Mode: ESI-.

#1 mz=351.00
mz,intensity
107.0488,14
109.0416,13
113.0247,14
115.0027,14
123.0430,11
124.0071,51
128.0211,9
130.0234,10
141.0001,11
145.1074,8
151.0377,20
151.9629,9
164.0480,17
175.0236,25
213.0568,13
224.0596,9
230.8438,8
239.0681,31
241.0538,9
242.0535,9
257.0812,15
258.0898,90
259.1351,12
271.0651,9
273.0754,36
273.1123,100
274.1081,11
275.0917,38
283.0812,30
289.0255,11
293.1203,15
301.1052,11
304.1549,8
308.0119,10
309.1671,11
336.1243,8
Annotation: Small ions: 115.0027 C4H3O4-, 113.0247 C5H5O3-. Observed at 5.9 min. Energy setting: 15.

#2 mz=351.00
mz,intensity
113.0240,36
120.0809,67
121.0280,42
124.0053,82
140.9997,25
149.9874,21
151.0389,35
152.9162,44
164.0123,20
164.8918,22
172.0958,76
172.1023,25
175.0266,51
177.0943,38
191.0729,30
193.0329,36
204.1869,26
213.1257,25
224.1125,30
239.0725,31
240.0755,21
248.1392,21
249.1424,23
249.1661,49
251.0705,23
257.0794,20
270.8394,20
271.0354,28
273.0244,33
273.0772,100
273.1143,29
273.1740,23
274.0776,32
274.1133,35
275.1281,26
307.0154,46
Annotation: Small ions: 120.0809 C8H10N-, 113.0240 C5H5O3-. Often a marker: 113.0240 (hexuronic acid or hexose fragment); isomers are possible. Observed at 6.1 min. Energy setting: 15.

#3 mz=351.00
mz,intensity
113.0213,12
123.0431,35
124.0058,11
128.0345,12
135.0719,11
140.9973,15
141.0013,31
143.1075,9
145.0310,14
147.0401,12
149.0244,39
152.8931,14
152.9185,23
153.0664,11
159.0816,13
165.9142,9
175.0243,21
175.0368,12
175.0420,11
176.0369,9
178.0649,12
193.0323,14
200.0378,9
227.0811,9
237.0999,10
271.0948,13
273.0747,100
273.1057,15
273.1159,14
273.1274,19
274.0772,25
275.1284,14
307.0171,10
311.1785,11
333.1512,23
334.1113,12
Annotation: Small ions: 128.0345 C5H6NO3-. Observed at 6.1 min. Energy setting: 15.

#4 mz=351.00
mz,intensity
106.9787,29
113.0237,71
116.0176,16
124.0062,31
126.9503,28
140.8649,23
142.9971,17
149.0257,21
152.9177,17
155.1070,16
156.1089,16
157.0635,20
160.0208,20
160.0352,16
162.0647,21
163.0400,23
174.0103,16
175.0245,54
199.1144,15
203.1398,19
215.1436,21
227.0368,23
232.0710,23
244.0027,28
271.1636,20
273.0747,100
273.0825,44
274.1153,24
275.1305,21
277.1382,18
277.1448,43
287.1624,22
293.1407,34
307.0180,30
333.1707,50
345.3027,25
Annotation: Small ions: 142.9971 C5H3O5-, 113.0237 C5H5O3-. Often a marker: 113.0237 (hexuronic acid or hexose fragment); isomers are possible. Observed at 6.2 min. Energy setting: 15.

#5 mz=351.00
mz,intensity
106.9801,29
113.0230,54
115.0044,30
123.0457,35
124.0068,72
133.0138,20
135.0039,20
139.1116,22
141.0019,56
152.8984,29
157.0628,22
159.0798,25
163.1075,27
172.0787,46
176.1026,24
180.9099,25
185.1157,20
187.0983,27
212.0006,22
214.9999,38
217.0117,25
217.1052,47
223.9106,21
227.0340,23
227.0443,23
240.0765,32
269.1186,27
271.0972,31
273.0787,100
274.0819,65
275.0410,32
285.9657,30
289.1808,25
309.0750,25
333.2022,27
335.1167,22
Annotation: Small ions: 123.0457 C7H7O2-. Observed at 6.3 min. Energy setting: 15.

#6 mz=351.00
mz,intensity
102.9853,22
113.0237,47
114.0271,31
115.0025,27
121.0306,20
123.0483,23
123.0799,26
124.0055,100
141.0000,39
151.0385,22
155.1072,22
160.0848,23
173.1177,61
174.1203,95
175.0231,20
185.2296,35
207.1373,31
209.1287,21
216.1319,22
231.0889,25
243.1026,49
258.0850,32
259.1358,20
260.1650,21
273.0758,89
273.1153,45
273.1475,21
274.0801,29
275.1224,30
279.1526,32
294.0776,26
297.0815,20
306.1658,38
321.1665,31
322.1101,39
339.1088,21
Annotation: Small ions: 115.0025 C4H3O4-, 113.0237 C5H5O3-. Often a marker: 113.0237 (hexuronic acid or hexose fragment); isomers are possible. Observed at 6.3 min. Energy setting: 15.

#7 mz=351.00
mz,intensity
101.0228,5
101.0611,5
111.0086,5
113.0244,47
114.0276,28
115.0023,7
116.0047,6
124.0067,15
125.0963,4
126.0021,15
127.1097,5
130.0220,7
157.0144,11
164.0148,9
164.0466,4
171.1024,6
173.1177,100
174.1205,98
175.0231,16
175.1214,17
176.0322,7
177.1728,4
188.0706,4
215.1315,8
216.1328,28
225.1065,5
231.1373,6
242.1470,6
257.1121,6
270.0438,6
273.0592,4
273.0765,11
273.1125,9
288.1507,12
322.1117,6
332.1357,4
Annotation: Small ions: 115.0023 C4H3O4-, 113.0244 C5H5O3-. Often a marker: 113.0244 (hexuronic acid or hexose fragment); isomers are possible. Observed at 6.3 min. Energy setting: 15.

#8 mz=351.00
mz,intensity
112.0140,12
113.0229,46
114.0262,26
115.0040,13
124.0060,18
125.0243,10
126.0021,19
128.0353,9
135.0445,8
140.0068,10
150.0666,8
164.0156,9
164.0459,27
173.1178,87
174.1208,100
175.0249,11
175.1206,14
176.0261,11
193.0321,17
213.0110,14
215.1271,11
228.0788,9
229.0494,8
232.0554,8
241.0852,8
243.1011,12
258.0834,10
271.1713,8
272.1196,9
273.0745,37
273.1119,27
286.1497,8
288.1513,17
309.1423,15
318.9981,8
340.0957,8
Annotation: Small ions: 128.0353 C5H6NO3-, 125.0243 C6H5O3-, 115.0040 C4H3O4-. Observed at 6.4 min. Energy setting: 15.

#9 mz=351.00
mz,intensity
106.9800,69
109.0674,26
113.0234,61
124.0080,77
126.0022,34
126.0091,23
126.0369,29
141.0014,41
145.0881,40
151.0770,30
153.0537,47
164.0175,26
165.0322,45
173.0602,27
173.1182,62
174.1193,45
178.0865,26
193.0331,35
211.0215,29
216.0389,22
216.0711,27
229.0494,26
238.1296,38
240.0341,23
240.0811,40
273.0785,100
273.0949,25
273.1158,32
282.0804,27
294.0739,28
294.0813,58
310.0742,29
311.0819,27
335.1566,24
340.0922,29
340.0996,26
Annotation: Small ions: 113.0234 C5H5O3-. Often a marker: 113.0234 (hexuronic acid or hexose fragment); isomers are possible. Observed at 6.4 min. Energy setting: 15.

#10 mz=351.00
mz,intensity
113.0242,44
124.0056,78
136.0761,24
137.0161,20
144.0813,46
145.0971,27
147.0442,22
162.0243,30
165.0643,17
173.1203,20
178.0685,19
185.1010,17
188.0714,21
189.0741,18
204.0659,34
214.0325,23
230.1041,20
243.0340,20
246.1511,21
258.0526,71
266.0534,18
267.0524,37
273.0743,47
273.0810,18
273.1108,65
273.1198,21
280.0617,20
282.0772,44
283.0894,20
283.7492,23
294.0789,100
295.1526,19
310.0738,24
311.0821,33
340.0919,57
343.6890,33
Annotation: Small ions: 145.0971 C6H13N2O2-, 144.0813 C10H10N-, 113.0242 C5H5O3-. Often a marker: 113.0242 (hexuronic acid or hexose fragment); isomers are possible. Observed at 6.6 min. Energy setting: 15.

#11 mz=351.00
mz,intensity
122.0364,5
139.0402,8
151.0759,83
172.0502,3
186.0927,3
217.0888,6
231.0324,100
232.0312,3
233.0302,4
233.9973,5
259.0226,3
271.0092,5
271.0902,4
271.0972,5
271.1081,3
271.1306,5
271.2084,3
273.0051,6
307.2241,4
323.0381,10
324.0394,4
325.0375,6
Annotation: Small ions: 139.0402 C7H7O3-. Observed at 7.9 min. Energy setting: 15.

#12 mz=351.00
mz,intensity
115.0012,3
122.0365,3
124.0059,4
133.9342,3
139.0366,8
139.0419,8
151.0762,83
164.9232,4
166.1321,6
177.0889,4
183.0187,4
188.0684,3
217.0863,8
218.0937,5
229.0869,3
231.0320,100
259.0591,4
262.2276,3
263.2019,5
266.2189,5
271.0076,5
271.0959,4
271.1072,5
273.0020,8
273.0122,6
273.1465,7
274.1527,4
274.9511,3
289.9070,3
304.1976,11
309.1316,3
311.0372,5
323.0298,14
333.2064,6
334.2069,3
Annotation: No confident match or formula. Observed at 8.0 min. Energy setting: 15.

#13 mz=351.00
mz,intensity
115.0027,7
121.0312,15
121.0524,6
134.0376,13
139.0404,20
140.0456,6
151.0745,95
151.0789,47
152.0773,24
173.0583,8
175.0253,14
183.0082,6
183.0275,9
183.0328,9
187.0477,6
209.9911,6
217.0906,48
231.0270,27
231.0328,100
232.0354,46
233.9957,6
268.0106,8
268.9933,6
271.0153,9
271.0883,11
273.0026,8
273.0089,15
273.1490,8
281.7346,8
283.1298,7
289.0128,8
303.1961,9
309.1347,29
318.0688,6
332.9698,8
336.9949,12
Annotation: Small ions: 139.0404 C7H7O3-, 115.0027 C4H3O4-. Observed at 8.1 min. Energy setting: 15.

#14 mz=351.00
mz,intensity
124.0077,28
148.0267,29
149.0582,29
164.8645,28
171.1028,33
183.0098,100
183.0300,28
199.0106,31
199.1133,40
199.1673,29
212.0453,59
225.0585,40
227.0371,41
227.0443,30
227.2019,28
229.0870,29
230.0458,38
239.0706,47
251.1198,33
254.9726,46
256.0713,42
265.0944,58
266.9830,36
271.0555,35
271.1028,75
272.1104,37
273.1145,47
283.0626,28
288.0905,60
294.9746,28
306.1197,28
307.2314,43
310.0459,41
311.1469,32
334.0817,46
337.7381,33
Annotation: Not annotated. Observed at 9.0 min. Energy setting: 15.

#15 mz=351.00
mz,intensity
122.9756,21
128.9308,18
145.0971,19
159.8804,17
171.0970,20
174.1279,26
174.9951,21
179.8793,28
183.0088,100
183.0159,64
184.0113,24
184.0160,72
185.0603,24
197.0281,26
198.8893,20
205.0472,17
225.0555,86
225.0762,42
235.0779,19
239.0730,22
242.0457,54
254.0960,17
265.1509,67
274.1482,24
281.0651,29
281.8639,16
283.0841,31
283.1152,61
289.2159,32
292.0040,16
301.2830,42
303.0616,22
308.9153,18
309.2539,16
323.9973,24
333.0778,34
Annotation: Small ions: 145.0971 C6H13N2O2-. Observed at 9.6 min. Energy setting: 15.

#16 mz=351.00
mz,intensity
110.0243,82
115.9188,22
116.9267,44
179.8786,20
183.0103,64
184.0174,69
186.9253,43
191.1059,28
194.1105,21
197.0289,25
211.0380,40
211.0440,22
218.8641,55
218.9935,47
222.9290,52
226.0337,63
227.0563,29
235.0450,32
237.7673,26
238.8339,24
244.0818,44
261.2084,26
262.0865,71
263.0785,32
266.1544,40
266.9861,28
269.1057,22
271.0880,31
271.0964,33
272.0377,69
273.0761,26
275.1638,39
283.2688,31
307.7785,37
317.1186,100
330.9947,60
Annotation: Small ions: 110.0243 C5H4NO2-. Observed at 12.1 min. Energy setting: 15.

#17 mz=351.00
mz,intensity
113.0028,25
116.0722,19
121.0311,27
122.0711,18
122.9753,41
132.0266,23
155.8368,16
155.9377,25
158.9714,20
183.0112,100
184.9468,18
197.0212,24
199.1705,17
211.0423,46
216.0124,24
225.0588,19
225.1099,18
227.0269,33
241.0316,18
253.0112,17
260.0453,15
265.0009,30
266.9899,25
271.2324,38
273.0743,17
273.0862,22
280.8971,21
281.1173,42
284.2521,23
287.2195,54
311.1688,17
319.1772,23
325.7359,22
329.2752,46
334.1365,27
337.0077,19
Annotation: Small ions: 116.0722 C5H10NO2-. Observed at 14.0 min. Energy setting: 15.

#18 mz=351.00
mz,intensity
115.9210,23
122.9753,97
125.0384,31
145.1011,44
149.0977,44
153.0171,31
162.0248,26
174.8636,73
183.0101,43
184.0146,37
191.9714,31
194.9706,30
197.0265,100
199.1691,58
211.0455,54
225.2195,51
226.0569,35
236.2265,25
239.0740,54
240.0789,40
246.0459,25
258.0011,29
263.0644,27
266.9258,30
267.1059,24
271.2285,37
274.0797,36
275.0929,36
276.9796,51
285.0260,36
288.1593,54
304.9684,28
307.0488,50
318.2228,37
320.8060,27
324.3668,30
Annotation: Small ions: 149.0977 C10H13O-, 145.1011 C11H13-. Observed at 14.0 min. Energy setting: 15.

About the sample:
Mass spectrometer: Waters SYNAPT G2-S
